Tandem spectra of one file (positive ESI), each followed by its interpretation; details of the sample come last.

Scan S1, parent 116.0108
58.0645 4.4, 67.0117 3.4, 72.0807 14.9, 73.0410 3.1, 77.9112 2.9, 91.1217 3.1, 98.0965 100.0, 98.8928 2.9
Unknown. Eluted at 19.3 min.

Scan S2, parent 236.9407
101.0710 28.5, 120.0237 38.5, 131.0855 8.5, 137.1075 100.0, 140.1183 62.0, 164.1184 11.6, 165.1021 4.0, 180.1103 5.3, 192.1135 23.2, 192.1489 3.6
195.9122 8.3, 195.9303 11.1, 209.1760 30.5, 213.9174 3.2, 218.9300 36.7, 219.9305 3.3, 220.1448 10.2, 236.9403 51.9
Precursor loses H2O to 218.9300. Eluted at 19.9 min.

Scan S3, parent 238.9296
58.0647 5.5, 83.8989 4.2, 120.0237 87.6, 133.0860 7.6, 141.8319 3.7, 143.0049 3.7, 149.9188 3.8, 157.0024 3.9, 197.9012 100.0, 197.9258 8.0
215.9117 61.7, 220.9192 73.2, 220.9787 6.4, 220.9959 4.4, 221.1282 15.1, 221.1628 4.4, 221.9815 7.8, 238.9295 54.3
Reads as inorganic or metal-containing ion. Eluted at 19.4 min.

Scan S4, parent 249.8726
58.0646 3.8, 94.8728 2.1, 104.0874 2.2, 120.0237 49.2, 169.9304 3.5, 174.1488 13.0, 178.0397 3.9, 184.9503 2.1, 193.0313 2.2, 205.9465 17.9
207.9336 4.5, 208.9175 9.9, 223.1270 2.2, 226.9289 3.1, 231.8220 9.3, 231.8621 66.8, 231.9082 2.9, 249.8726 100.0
Reads as inorganic or metal-containing ion. Eluted at 19.9 min.

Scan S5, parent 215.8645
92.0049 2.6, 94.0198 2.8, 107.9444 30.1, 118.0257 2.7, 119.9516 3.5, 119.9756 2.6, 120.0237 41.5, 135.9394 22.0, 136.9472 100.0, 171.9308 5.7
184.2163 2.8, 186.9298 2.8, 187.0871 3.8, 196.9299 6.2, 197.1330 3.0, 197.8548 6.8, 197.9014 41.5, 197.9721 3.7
Reads as inorganic or metal-containing ion. Eluted at 18.3 min.

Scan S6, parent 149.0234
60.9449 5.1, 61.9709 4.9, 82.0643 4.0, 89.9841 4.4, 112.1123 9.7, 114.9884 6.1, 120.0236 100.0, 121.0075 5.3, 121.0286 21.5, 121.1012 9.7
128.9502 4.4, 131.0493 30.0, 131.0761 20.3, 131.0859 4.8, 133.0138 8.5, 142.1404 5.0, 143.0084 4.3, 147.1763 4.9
No annotation. Eluted at 19.4 min.

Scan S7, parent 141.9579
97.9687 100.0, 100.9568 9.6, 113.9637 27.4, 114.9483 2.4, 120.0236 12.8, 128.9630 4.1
Reads as inorganic or metal-containing ion. Eluted at 18.2 min.

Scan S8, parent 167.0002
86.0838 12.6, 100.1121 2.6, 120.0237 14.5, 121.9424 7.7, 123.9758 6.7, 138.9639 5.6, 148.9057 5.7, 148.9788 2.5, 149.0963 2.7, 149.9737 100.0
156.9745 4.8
Precursor loses NH3 to 149.9737. Formula candidates: C7H4ClN2O+ 0.26. Eluted at 19.3 min.

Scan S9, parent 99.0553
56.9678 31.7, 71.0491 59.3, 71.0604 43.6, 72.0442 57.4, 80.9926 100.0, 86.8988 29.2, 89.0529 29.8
Likely formula C4H6N2O ([M+H]+, ion C4H7N2O+). Much of the strong signal is not assigned to this ion. Eluted at 19.8 min.

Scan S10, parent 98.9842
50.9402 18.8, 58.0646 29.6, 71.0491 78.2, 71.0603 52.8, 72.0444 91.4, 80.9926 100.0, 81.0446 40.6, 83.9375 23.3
Unknown. Eluted at 19.2 min.

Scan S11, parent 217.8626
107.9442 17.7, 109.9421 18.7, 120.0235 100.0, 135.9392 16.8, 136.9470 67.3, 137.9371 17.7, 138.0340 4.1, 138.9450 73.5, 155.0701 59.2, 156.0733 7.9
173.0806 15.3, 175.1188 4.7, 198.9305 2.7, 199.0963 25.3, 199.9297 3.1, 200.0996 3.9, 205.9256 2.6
Reads as inorganic or metal-containing ion. Eluted at 18.6 min.

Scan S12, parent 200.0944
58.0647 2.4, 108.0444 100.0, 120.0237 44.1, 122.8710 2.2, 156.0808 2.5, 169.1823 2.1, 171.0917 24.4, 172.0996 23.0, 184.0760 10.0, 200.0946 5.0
Precursor loses CO to 172.0996. Eluted at 19.8 min.

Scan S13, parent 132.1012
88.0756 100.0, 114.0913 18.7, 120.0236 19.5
Likely formula C6H13NO2 ([M+H]+, ion C6H14NO2+). Eluted at 18.9 min.
Peak formulas, by exact mass: 114.0913: C6H12NO+ (loss of H2O); 88.0756: C4H10NO+ (loss of C2H4O)
Candidates for C6H13NO2 [M+H]+, with the chance of each: 4-(2-Hydroxyethyl)morpholine, OCCN1CCOCC1 (0.21); other (0.79)

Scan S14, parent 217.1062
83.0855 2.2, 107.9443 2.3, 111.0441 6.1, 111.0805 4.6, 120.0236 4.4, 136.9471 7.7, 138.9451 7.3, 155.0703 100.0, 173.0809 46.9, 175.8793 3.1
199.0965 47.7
Ion formula probably C10H17O5+. The call may need more than this one scan. Eluted at 17.9 min.
Peak formulas, by exact mass: 199.0965: C10H15O4+ (loss of H2O); 173.0809: C8H13O4+ (loss of C2H4O); 155.0703: C8H11O3+ (loss of C2H6O2); 111.0805: C7H11O+ (loss of C3H6O4); 111.0441: C6H7O2+ (loss of C4H10O3)
Candidates, with the chance of each: bis(2-hydroxyethyl) hexanedioate, O=C(CCCCC(=O)OCCO)OCCO as [M+H-H2O]+ (0.09); Lactone G (AA-DEG), O=C1CCCCC(=O)OCCOCCO1 as [M+H]+ (0.09); 6-[2-(2-hydroxyethoxy)ethoxy]-6-oxohexanoic acid, O=C(O)CCCCC(=O)OCCOCCO as [M+H-H2O]+ (0.06); other (0.76)

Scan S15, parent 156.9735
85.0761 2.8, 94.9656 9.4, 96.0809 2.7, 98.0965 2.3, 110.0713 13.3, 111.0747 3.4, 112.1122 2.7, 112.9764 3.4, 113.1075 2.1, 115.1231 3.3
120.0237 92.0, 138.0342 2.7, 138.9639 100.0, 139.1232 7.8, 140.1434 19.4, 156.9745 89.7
Precursor loses H2O to 138.9639. Eluted at 18.7 min.

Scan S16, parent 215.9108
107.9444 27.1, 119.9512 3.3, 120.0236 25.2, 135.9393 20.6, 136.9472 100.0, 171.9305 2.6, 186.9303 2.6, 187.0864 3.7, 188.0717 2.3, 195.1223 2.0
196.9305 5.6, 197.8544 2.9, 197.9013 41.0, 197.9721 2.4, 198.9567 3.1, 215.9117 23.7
Reads as inorganic or metal-containing ion. Eluted at 18.3 min.

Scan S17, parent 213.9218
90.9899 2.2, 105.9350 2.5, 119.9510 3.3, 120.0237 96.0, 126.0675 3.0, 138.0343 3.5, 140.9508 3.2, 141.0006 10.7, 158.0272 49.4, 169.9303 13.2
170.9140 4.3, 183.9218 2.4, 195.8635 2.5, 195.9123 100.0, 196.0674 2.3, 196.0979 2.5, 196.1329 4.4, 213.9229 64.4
Likely formula C5H2Cl3NO2 ([M+H]+, ion C5H3Cl3NO2+). Eluted at 18.4 min.

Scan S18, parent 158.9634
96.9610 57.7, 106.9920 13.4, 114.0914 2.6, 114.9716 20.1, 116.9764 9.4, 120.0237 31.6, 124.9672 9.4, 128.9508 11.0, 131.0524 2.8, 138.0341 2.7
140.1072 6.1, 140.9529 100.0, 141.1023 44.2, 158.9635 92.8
Reads as inorganic or metal-containing ion. Eluted at 19.8 min.

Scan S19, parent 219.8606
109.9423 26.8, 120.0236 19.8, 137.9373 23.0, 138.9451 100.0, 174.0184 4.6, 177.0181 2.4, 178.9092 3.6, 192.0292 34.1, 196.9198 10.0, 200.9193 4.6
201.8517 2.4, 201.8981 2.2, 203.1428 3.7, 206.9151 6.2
Reads as inorganic or metal-containing ion. Eluted at 18.0 min.

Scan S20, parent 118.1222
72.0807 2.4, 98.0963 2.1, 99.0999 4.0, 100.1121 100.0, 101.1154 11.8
[M+H]+ of C6H15NO; best candidate, uncertain: N,N-Diethylethanolamine, CCN(CC)CCO. Eluted at 19.0 min.
Peak formulas, by exact mass: 100.1121: C6H14N+ (loss of H2O)
Candidates for C6H15NO [M+H]+, with the chance of each: N,N-Diethylethanolamine, CCN(CC)CCO (0.60); other (0.40)

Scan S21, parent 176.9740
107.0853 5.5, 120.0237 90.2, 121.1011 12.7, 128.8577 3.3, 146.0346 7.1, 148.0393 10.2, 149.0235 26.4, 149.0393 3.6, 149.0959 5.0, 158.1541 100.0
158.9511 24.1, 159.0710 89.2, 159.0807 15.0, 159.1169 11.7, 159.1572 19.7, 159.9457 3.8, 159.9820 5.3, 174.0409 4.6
No confident match or formula. Eluted at 19.5 min.

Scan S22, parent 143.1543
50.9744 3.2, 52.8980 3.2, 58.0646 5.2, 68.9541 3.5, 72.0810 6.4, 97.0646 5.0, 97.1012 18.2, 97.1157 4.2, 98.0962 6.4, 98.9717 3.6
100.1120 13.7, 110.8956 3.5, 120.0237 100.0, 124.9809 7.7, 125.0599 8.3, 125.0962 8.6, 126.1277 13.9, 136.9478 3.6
Likely formula C8H18N2 ([M+H]+, ion C8H19N2+). Much of the strong signal is not assigned to this ion. Eluted at 19.4 min.

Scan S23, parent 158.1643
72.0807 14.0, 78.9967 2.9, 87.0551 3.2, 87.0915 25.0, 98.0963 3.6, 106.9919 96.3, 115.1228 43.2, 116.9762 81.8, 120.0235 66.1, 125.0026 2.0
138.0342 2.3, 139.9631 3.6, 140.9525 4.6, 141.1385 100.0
Ion formula probably C8H20N3+. Much of the strong signal is not assigned to this ion. Eluted at 18.6 min.

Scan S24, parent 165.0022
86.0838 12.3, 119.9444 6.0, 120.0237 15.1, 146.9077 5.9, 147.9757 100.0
Ion formula probably C4H10BrN2+. Eluted at 19.3 min.
Peak formulas, by exact mass: 147.9757: C4H7BrN+ (loss of NH3); 119.9444: C2H3BrN+ (loss of C2H7N)

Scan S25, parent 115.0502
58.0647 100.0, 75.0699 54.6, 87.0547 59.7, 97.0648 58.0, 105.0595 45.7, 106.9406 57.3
Likely formula C4H6N2O2 ([M+H]+, ion C4H7N2O2+). Much of the strong signal is not assigned to this ion. Eluted at 19.9 min.

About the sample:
Source given for the study: environmental samples
Mass spectrometer: LTQ Orbitrap Velos Pro
Study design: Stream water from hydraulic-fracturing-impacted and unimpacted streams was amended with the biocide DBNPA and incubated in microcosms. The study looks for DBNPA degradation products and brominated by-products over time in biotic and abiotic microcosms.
Material: stream water
Time: day 21
Health: hydraulic fracturing unimpacted
Setting: East Elk stream
Treatment: DBNPA biocide
Microcosm type: biotic
Dataset: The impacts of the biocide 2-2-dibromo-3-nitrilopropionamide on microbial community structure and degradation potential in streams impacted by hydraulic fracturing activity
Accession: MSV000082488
